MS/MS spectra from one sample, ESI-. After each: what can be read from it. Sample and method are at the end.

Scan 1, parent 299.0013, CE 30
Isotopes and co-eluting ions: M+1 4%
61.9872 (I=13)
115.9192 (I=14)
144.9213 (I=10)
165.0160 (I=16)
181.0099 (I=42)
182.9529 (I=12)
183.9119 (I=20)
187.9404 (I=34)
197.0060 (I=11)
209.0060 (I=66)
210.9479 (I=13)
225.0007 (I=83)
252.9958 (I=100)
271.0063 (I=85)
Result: Losses from the precursor: CO to 271.0063, CH2O2 to 252.9958, C2H2O3 to 225.0007. Observed at 55.1 min.

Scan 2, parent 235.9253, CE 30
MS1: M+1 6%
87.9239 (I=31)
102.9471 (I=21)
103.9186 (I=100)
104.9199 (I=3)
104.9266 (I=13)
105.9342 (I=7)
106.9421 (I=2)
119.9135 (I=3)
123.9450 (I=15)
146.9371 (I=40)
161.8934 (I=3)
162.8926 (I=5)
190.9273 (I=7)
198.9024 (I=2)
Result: Likely inorganic or metal-containing ion. Observed at 55.4 min.

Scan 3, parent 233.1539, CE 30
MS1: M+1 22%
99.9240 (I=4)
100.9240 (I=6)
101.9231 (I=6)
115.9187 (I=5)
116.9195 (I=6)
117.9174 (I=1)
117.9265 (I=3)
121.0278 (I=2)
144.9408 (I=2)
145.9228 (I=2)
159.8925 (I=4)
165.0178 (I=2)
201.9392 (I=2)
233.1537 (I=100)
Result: Likely inorganic or metal-containing ion. Observed at 55.3 min.

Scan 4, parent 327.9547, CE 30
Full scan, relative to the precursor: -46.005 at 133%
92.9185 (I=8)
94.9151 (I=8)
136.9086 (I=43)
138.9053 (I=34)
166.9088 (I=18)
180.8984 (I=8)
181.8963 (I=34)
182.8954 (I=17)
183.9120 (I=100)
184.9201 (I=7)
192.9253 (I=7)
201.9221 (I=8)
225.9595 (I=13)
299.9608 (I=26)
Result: Likely inorganic or metal-containing ion. Observed at 55.1 min.

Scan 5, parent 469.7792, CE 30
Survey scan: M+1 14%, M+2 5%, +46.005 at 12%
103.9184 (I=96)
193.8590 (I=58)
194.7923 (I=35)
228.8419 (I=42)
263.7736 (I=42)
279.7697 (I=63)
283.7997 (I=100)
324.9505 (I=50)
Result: Likely inorganic or metal-containing ion. Observed at 55.3 min.

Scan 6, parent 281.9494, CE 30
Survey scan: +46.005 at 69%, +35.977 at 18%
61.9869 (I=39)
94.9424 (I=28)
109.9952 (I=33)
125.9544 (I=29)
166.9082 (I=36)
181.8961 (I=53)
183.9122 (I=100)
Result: Likely inorganic or metal-containing ion. Observed at 55.1 min.

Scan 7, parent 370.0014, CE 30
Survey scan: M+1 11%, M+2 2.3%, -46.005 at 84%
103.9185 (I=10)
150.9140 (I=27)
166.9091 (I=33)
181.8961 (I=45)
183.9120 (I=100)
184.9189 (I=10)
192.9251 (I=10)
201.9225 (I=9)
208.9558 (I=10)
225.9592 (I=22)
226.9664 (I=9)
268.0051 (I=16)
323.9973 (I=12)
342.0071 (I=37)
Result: Likely inorganic or metal-containing ion. Observed at 55.2 min.

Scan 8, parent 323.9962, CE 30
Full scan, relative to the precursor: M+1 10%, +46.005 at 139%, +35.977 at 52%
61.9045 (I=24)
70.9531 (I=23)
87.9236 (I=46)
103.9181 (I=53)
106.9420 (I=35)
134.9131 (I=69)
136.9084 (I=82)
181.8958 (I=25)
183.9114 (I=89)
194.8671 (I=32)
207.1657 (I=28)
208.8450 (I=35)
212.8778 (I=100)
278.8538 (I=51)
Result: Likely inorganic or metal-containing ion. Observed at 55.0 min.

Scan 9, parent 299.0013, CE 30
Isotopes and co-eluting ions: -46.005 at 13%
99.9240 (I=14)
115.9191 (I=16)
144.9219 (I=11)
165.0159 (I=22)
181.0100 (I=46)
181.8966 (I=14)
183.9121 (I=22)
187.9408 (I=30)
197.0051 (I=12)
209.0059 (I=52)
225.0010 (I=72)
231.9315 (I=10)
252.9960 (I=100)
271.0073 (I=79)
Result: Losses from the precursor: CO to 271.0073, CH2O2 to 252.9960, C2H2O3 to 225.0010. Observed at 54.8 min.

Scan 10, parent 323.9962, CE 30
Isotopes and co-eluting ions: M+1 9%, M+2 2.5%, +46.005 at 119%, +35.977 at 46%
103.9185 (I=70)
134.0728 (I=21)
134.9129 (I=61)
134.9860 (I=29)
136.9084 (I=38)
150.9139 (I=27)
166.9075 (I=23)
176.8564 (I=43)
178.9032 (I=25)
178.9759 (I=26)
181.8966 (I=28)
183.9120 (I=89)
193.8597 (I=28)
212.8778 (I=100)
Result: Likely inorganic or metal-containing ion. Observed at 55.2 min.

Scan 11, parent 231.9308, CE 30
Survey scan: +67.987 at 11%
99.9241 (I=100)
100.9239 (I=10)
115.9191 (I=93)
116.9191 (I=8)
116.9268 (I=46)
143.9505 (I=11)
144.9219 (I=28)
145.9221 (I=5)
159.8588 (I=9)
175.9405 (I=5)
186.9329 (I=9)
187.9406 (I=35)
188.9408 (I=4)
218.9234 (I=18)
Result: Likely inorganic or metal-containing ion. Observed at 55.3 min.

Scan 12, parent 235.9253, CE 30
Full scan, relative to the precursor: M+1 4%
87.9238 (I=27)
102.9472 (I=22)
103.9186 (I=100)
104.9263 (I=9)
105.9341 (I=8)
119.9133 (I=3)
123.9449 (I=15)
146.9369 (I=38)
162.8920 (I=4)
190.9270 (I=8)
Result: Likely inorganic or metal-containing ion. Observed at 55.2 min.

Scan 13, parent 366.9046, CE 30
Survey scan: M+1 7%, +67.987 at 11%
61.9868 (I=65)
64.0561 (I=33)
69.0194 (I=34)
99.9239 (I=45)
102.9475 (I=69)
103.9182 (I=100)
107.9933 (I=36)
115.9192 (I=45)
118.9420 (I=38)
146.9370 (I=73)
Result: Likely inorganic or metal-containing ion. Observed at 55.4 min.

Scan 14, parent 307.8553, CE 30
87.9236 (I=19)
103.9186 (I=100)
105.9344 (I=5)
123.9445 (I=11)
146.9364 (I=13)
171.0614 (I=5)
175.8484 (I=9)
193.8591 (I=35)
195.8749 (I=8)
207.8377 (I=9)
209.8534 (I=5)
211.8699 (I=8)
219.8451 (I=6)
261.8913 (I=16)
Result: Likely inorganic or metal-containing ion. Observed at 55.3 min.

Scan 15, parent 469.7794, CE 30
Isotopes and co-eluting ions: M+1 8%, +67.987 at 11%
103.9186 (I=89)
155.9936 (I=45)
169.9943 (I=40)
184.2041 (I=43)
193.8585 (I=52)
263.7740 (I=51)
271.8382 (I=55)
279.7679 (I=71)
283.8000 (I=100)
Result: Likely inorganic or metal-containing ion. Observed at 55.1 min.

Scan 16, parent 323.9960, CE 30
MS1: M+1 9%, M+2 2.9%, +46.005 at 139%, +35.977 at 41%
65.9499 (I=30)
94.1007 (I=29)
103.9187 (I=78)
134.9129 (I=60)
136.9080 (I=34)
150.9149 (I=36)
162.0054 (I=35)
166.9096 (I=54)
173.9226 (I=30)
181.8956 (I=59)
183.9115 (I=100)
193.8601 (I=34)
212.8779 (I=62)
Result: Likely inorganic or metal-containing ion. Observed at 55.5 min.

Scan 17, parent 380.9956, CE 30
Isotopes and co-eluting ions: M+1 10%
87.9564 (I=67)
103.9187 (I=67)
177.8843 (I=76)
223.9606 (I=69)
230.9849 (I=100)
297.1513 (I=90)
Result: Likely inorganic or metal-containing ion. Observed at 55.0 min.

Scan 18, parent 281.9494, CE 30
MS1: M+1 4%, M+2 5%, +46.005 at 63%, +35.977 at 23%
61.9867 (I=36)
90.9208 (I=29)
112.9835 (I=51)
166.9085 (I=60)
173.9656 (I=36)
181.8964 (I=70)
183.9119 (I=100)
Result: Likely inorganic or metal-containing ion. Observed at 55.4 min.

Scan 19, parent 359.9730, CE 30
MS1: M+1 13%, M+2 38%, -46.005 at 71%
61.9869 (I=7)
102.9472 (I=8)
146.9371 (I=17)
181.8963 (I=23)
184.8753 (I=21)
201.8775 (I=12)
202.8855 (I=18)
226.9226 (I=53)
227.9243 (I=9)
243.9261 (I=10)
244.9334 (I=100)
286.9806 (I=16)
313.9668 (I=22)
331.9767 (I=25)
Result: Likely inorganic or metal-containing ion. Observed at 55.4 min.

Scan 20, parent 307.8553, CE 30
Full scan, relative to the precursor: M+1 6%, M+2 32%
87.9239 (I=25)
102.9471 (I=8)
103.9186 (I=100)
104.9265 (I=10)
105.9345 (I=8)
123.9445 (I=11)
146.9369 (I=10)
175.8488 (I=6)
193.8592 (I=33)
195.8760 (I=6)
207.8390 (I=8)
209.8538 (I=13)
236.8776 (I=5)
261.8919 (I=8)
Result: Likely inorganic or metal-containing ion. Observed at 54.8 min.

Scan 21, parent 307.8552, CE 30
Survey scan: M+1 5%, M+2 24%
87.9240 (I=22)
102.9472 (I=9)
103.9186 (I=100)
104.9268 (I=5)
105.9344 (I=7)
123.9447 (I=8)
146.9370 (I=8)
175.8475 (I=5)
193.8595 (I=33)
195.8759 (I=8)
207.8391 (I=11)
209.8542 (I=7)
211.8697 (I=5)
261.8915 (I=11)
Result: Likely inorganic or metal-containing ion. Observed at 55.1 min.

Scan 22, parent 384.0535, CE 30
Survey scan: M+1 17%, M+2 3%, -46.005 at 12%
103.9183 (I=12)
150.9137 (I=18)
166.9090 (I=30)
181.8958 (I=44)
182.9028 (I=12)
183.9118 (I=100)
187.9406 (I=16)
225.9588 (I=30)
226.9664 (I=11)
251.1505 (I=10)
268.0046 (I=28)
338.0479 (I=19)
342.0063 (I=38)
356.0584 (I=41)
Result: Likely inorganic or metal-containing ion. Observed at 55.3 min.

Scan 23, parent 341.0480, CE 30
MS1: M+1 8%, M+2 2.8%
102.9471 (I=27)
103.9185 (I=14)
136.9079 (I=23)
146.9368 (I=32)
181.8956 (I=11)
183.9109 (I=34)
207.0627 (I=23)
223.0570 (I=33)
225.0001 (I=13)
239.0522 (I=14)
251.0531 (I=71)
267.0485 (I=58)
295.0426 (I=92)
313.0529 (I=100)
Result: Losses from the precursor: CO to 313.0529, CH2O2 to 295.0426, C2H2O3 to 267.0485. Ranked ion formulas (unconfirmed): C9H13N2O12- (48% of fragment height). If C9H13N2O12-: peaks explained: 313.0529 C8H13N2O11-, 295.0426 C8H11N2O10-, 267.0485 C7H11N2O9-, 251.0531 C7H11N2O8-, 239.0522 C6H11N2O8-, 225.0001 C4H5N2O9-, 223.0570 C6H11N2O7-, 207.0627 C6H11N2O6-. Observed at 55.3 min.

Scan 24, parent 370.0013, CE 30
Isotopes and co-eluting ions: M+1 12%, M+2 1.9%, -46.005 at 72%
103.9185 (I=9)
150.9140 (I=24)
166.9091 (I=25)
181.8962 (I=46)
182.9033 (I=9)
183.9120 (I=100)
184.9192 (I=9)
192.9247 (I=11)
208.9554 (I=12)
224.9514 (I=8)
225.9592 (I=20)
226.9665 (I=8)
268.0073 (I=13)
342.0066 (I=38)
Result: Likely inorganic or metal-containing ion. Observed at 55.5 min.

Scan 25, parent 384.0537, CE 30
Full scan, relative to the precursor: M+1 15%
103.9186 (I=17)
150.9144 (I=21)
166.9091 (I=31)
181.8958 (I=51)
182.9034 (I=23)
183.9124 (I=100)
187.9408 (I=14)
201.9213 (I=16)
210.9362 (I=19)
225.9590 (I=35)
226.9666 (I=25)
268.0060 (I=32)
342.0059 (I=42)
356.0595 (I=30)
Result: Likely inorganic or metal-containing ion. Observed at 55.0 min.

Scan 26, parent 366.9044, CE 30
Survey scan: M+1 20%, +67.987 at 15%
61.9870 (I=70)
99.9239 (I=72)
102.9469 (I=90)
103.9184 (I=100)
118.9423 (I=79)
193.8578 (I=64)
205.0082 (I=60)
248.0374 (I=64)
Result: Likely inorganic or metal-containing ion. Observed at 55.2 min.

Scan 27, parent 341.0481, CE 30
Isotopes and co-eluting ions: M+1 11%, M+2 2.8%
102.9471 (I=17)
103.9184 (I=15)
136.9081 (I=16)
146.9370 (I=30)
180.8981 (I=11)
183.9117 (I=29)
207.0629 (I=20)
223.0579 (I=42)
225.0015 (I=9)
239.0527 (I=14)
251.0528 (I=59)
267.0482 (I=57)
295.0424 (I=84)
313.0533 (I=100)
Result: Losses from the precursor: CO to 313.0533, CH2O2 to 295.0424, C2H2O3 to 267.0482. Ranked ion formulas (unconfirmed): C9H13N2O12- (53% of fragment height). Observed at 55.0 min.

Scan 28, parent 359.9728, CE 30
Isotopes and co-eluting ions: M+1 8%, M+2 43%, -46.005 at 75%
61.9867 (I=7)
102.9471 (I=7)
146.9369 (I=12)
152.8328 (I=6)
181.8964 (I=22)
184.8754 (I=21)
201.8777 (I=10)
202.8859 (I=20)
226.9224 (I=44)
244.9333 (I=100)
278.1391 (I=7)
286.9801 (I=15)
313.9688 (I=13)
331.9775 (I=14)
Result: Likely inorganic or metal-containing ion. Observed at 54.8 min.

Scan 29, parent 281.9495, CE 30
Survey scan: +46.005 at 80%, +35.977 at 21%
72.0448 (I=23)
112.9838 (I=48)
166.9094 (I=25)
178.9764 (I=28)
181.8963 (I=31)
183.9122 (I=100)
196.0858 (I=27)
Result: Likely inorganic or metal-containing ion. Observed at 54.8 min.

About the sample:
Study organism: Reticulitermes speratus
Mass spectrometer: Q Exactive
Sample: isolate: SMC_MT548; tissue: Soldier midgut content; organism: Reticulitermes speratus
Repository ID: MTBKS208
